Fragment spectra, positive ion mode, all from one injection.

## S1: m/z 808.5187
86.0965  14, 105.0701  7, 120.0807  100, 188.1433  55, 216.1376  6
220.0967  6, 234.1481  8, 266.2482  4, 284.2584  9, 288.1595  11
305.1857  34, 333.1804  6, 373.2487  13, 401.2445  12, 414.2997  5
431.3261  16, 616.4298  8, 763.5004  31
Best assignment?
Ion formula probably C45H70N5O8+. (p = 0.70). Eluted at 8.4 min.
Assigned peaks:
- 86.0965 = C5H12N+
- 105.0701 = C8H9+
- 120.0807 = C8H10N+
- 188.1433 = C13H18N+
- 216.1376 = C14H18NO+
- 220.0967 = C12H14NO3+
- 234.1481 = C14H20NO2+
- 266.2482 = C17H32NO+
- 284.2584 = C17H34NO2+
- 288.1595 = C17H22NO3+
- 305.1857 = C17H25N2O3+
- 333.1804 = C18H25N2O4+
- 373.2487 = C22H33N2O3+
- 401.2445 = C23H33N2O4+
- 414.2997 = C26H40NO3+
- 431.3261 = C26H43N2O3+
- 763.5004 = C44H67N4O7+

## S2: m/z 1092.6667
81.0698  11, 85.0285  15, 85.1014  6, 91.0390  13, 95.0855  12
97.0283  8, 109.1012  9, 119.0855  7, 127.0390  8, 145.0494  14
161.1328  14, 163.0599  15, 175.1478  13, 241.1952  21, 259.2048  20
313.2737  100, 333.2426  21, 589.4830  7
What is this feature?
Low-mass fragments fit 161.1328 C12H17+, 127.0390 C6H7O3+, 119.0855 C9H11+, 109.1012 C8H13+, 97.0283 C5H5O2+, 95.0855 C7H11+, 91.0390 C3H7O3+, 85.1014 C6H13+, 85.0285 C4H5O2+, 81.0698 C6H9+. Formula: undetermined. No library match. Eluted at 8.5 min.

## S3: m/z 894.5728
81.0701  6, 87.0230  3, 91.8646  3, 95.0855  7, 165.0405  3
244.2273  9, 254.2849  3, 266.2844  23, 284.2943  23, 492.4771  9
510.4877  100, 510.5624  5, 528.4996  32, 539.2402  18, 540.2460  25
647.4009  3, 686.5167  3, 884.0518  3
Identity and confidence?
Low-mass fragments fit 95.0855 C7H11+, 81.0701 C6H9+. Formula: undetermined. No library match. Eluted at 8.3 min.

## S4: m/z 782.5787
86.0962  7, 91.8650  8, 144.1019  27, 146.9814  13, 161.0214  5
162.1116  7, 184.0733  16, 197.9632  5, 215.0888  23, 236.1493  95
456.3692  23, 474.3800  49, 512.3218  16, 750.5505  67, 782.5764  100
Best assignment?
Mass differences fit CH4O to 750.5505. Low-mass fragments fit 144.1019 C7H14NO2+, 86.0962 C5H12N+. Formula: undetermined. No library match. Eluted at 8.6 min.

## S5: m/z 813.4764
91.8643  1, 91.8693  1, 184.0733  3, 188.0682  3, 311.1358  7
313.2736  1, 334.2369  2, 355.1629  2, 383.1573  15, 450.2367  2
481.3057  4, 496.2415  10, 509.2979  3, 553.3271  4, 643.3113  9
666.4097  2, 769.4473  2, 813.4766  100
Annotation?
Ion formula probably C45H66N4NaO8+. This ion alone may not settle the call. (p = 0.69). Eluted at 8.4 min.
Assigned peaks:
- 184.0733 = C10H11NNaO+
- 188.0682 = C9H11NNaO2+
- 313.2736 = C19H37O3+
- 334.2369 = C20H32NO3+
- 643.3113 = C34H44N4NaO7+
- 769.4473 = C43H62N4NaO7+
- 813.4766 = C45H66N4NaO8+ (precursor)

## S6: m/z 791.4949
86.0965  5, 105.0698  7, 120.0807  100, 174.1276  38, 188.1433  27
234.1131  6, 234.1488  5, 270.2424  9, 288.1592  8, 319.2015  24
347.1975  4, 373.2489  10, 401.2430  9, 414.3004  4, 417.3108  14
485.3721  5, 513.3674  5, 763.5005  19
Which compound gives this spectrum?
Ion formula probably C45H67N4O8+. (p = 0.61). Eluted at 8.3 min.
Assigned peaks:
- 86.0965 = C5H12N+
- 105.0698 = C8H9+
- 120.0807 = C8H10N+
- 174.1276 = C12H16N+
- 188.1433 = C13H18N+
- 234.1131 = C13H16NO3+
- 234.1488 = C14H20NO2+
- 270.2424 = C16H32NO2+
- 288.1592 = C17H22NO3+
- 319.2015 = C18H27N2O3+
- 373.2489 = C22H33N2O3+
- 401.2430 = C23H33N2O4+
- 417.3108 = C25H41N2O3+
- 485.3721 = C30H49N2O3+
- 513.3674 = C31H49N2O4+
- 763.5005 = C44H67N4O7+

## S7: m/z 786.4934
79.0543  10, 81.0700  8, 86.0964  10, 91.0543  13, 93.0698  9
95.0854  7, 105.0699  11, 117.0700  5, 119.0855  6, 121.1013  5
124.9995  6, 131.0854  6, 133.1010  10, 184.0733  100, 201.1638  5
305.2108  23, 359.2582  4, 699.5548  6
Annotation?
Low-mass fragments fit 133.1010 C10H13+, 131.0854 C10H11+, 121.1013 C9H13+, 119.0855 C9H11+, 105.0699 C8H9+, 95.0854 C7H11+, 93.0698 C7H9+, 91.0543 C7H7+, 86.0964 C5H12N+, 81.0700 C6H9+, 79.0543 C6H7+. Formula: undetermined. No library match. Eluted at 8.5 min.

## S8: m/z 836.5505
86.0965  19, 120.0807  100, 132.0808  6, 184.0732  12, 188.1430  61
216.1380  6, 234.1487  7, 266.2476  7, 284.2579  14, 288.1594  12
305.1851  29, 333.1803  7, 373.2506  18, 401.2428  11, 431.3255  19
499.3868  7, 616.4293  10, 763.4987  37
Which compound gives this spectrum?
Low-mass fragments fit 132.0808 C9H10N+, 120.0807 C8H10N+, 86.0965 C5H12N+. Possible markers: 120.0807 (phenylalanine immonium). Formula: undetermined. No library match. Eluted at 8.4 min.

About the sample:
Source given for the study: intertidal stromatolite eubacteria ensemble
Acquired on: Q Exactive
Preparation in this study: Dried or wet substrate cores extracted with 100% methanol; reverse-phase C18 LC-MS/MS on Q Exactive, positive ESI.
Extract: methanol (100%)
Core depth: middle
Setting: Middle of pool
Method: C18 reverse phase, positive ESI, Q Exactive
Material: stromatolite substrate core
Time: day 1
Project: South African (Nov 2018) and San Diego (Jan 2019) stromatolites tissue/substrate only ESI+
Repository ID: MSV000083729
